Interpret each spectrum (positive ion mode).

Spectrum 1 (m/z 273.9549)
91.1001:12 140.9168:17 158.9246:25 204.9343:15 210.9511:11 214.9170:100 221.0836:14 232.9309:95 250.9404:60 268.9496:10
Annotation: Reads as inorganic or metal-containing ion. It comes off at 0.2 min.

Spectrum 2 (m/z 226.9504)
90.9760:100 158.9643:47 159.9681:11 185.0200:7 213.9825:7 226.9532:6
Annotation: Reads as inorganic or metal-containing ion. It comes off at 0.2 min.

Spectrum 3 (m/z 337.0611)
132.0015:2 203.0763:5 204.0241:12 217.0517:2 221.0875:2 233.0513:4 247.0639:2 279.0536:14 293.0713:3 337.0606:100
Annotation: Losses from the precursor: CO2 to 293.0713. Candidate ion formulas, none certain: C13H13N4O5S+ (97% of fragment height). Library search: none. It comes off at 0.3 min.

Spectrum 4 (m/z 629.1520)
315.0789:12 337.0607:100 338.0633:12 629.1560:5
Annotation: Candidate ion formulas, none certain: C30H29O15+ (94% of fragment height). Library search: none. It comes off at 0.3 min.

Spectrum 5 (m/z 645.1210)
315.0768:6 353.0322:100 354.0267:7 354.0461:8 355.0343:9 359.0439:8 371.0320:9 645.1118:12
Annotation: Candidate ion formulas, none certain: C20H31N4O16P2+ (94% of fragment height). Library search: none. It comes off at 0.3 min.

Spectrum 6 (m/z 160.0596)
88.0393:20[C3H6NO2+ (C3H4O2 lost)] 104.0690:7[C4H10NO2+ (C2O2 lost)] 114.0614:8 115.0644:4 132.0653:90[C5H10NO3+ (CO lost)] 133.9875:4 160.0596:100[C6H10NO4+ precursor]
Annotation: Ion formula probably C6H10NO4+. A better scan would help confirm this. It comes off at 0.3 min.
Possible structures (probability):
2-(2-oxomorpholin-4-yl)acetic acid, O=C(O)CN1CCOC(=O)C1 as [M+H]+ (9%)
N-(2-hydroxyethyl)iminodiacetic acid, O=C(O)CN(CCO)CC(=O)O as [M+H-H2O]+ (6%)
not listed (85%)

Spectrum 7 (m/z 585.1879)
132.0644:7[C5H10NO3+] 160.0608:30[C6H10NO4+] 293.0967:100 294.1007:14 295.0994:7 315.0789:9 381.0249:13[C7H13N2O16+] 396.9999:10[C10H9N2O15+] 417.0094:6 558.0165:5
Annotation: The ion is C20H33N4O16+. A better scan would help confirm this. It comes off at 0.4 min.

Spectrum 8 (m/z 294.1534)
114.0535:5[C5H8NO2+] 132.0652:32[C5H10NO3+] 160.0597:100[C6H10NO4+] 161.0643:6 247.0928:6 276.1441:17[C12H22NO6+ (H2O lost)]
Annotation: Ion C12H24NO7+, likely [M+H]+ of C12H23NO7; structure open. Class: Carboxylic acids and derivatives. It comes off at 0.4 min.

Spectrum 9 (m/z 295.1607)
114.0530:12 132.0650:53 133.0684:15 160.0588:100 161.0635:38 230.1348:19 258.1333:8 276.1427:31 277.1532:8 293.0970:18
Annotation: Ion formula probably C12H24NO7+. What was isolated is the M+1 isotope of that ion. It comes off at 0.5 min.

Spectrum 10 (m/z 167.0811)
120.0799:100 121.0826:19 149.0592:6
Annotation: Ion C8H11N2O2+, likely [M+H]+ of C8H10N2O2; structure open. It comes off at 0.7 min.

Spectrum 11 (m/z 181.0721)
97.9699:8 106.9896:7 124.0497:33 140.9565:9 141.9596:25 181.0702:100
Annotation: Ion formula probably C7H9N4O2+. It comes off at 1.7 min.

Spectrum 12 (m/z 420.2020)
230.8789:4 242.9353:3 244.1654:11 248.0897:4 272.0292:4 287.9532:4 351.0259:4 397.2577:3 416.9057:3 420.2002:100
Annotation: Ion formula probably C22H30NO7+. A better scan would help confirm this. It comes off at 2.2 min.

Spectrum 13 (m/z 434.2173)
199.1095:1[C14H15O+] 201.1249:4 258.1835:29[C17H24NO+] 259.1878:8 434.2174:100[C23H32NO7+ precursor]
Annotation: Ion formula probably C23H32NO7+. A better scan would help confirm this. It comes off at 2.2 min.
Possible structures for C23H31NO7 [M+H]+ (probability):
dextrorphan O-glucuronide, CN1CCC23CCCCC2C1Cc1ccc(OC2OC(C(=O)O)C(O)C(O)C2O)cc13 (24%)
CN1CCC23CCC1CC2CCc1ccc(OC2OC(C(=O)O)C(O)C(O)C2O)cc13 (3%)
not listed (73%)

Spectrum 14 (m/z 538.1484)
136.0755:11[C8H10NO+] 150.0920:7[C9H12NO+] 168.1016:16[C9H14NO2+] 180.0585:6[C8H10N3S+] 195.0239:21 198.0594:100 199.0581:10 341.0986:18 394.8568:7 538.1532:9[C23H28N3O10S+ precursor]
Annotation: Ion formula probably C23H28N3O10S+. It comes off at 2.2 min.

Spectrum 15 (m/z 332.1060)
135.0569:14 136.0741:18[C8H10NO+] 151.0983:100 168.0965:13 180.0445:13 198.0576:52[C9H12NO2S+] 267.0910:7 288.1801:5 292.9626:5 332.1031:10[C16H18N3O3S+ precursor]
Annotation: Ion C16H18N3O3S+, likely [M+H]+ of C16H17N3O3S; structure open. Class: Benzimidazoles. It comes off at 2.4 min.
Possible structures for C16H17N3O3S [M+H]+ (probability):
COc1c(C)cnc(CS(=O)c2nc3ccc(O)cc3[nH]2)c1C (43%)
COc1c(C)cnc(CS(=O)c2nc3c([nH]2)C=CCC3=O)c1C (12%)
COc1c(C)cnc(CS(=O)c2nc3ccccc3n2O)c1C (4%)
not listed (41%)

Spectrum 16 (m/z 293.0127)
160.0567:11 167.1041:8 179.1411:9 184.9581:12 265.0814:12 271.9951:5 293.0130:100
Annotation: The ion is C9H10N4NaO2S2+. This ion alone may not settle the call. It comes off at 2.5 min.

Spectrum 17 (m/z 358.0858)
120.0774:13 136.0737:15 149.0680:15 152.0707:23[C8H10NO2+] 167.0941:17 179.0249:12 210.0229:12[C9H8NO3S+] 214.0538:51[C9H12NO3S+] 284.1041:10[C15H14N3O3+ (C2H2OS lost)] 358.0883:100[C17H16N3O4S+ precursor]
Annotation: Ion formula probably C17H16N3O4S+. It comes off at 2.6 min.
Possible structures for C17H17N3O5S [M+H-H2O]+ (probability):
COc1ccc2nc(S(=O)Cc3ncc(C(=O)O)c(OC)c3C)[nH]c2c1 (30%)
not listed (70%)

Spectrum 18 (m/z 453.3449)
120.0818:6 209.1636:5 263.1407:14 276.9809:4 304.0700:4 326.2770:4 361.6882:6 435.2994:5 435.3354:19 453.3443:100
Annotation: The ion is C24H45N4O4+. A better scan would help confirm this. It comes off at 2.7 min.

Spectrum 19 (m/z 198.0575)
111.1481:7 139.0787:4 150.0952:8 152.9934:6 164.0169:5[C8H6NOS+ (CH6O lost)] 168.0288:6 180.0458:78[C9H10NOS+ (H2O lost)] 181.0566:22 182.0479:5 198.0593:100[C9H12NO2S+ precursor]
Annotation: Ion C9H12NO2S+, likely [M+H]+ of C9H11NO2S; structure open. A better scan would help confirm this. It comes off at 2.8 min.

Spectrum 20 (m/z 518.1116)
168.0681:4 203.0347:11 297.0561:6 324.0706:58[C18H12ClFN3+] 325.0709:18 326.0664:25 342.0776:34 343.0830:8 344.0738:7 518.1108:100[C24H22ClFN3O7+ precursor]
Annotation: [M+H]+ of C24H21ClFN3O7; a weak lead is 1-hydroxymidazolam beta-glucuronide, O=C(O)C1OC(OCc2ncc3n2-c2ccc(Cl)cc2C(c2ccccc2F)=NC3)C(O)C(O)C1O or something close to it. Class: Benzodiazepines. It comes off at 2.8 min.
Possible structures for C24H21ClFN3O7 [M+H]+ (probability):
1-hydroxymidazolam beta-glucuronide, O=C(O)C1OC(OCc2ncc3n2-c2ccc(Cl)cc2C(c2ccccc2F)=NC3)C(O)C(O)C1O (64%)
4-hydroxymidazolam beta-glucuronide, Cc1ncc2n1-c1ccc(Cl)cc1C(c1ccccc1F)=NC2OC1OC(C(=O)O)C(O)C(O)C1O (5%)
not listed (31%)

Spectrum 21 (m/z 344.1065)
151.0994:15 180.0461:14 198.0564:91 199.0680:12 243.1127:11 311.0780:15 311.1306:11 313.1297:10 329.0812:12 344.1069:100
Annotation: Candidate ion formulas, none certain: C17H18N3O3S+ (74% of fragment height). If right, neutral C17H17N3O3S, [M+H]+. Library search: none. It comes off at 2.8 min.

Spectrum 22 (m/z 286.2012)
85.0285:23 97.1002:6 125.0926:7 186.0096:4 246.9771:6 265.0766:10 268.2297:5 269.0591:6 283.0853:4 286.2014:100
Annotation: Ion formula probably C15H28NO4+. It comes off at 2.9 min.

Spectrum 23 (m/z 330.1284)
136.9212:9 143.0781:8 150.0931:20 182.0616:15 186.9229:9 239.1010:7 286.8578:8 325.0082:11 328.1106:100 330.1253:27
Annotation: Ion formula probably C17H20N3O2S+. It comes off at 2.9 min.

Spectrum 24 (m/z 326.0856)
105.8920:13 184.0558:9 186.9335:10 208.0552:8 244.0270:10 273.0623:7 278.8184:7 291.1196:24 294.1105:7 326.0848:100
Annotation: Tentatively Midazolam, Cc1ncc2n1-c1ccc(Cl)cc1C(c1ccccc1F)=NC2 (C18H13ClFN3, [M+H]+). It comes off at 3.1 min.

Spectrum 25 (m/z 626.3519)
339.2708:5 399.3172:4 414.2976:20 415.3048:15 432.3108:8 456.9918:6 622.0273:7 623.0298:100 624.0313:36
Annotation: The ion is C32H52NO11+. Much of the strong signal is not assigned to this ion. It comes off at 3.4 min.

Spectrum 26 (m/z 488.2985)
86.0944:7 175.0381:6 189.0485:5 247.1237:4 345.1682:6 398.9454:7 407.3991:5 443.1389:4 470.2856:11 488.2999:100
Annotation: Ion formula probably C26H43NNaO6+. A better scan would help confirm this. It comes off at 3.4 min.

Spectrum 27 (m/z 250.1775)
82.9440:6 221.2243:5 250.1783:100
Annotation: Ion formula probably C15H24NO2+. A better scan would help confirm this. It comes off at 3.6 min.

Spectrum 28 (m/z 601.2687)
285.1260:6 299.0984:6[C11H15N4O6+] 299.1394:100[C17H19N2O3+] 300.1456:23 301.1184:5[C16H17N2O4+] 303.1321:19
Annotation: Ion C33H37N4O7+, likely [M+H]+ of C33H36N4O7; structure open. Class: Tetrapyrroles and derivatives. It comes off at 3.6 min.

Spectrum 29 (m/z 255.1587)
139.0799:12 151.1459:25 153.0900:13[C9H13O2+] 167.1452:21 175.1526:14 193.1595:22[C13H21O+ (CH2O3 lost)] 194.9211:11 195.1376:100[C12H19O2+ (C2H4O2 lost)] 196.1397:33 255.1550:35
Annotation: Ion C14H23O4+, likely [M+H]+ of C14H22O4; structure open. A better scan would help confirm this. It comes off at 3.7 min.

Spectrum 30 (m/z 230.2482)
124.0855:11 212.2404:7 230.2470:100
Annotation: Ion formula probably C14H32NO+. A better scan would help confirm this. It comes off at 3.7 min.

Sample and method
Sample origin: Homo sapiens
Mass spectrometer: maXis
Preparation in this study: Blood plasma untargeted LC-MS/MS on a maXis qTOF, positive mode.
Clinical group: after antibiotics
Material: blood plasma
Method: LC-MS/MS positive mode maXis
Time: 120 min after dosing
Treatment: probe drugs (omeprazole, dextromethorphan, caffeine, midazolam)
Data set: INN - Drug Metabolism Blood
